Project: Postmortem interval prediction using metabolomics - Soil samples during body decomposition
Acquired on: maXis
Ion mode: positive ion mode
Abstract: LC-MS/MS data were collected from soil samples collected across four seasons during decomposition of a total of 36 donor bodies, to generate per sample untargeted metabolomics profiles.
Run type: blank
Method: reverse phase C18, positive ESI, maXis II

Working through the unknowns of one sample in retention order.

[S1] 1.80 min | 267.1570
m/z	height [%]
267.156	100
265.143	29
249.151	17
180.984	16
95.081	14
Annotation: Tentative composition C15H23O4+.

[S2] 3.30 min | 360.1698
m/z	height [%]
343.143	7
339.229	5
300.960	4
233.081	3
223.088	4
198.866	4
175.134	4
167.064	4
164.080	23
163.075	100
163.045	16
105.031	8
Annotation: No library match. Formula: undetermined.

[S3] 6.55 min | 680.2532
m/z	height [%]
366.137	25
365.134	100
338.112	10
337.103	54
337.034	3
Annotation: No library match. Tentative formulas, best first: C32H42NO15+ (score 0.28, explains 88%).

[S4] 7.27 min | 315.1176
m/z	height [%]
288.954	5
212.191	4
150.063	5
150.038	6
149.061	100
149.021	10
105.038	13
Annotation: Tentatively Diethylene glycol dibenzoate, O=C(OCCOCCOC(=O)c1ccccc1)c1ccccc1 (C18H18O5, [M+H]+). A better scan would help confirm this.
Structure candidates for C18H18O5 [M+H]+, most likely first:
  Diethylene glycol dibenzoate, O=C(OCCOCCOC(=O)c1ccccc1)c1ccccc1 (0.63)
  not listed (0.37)
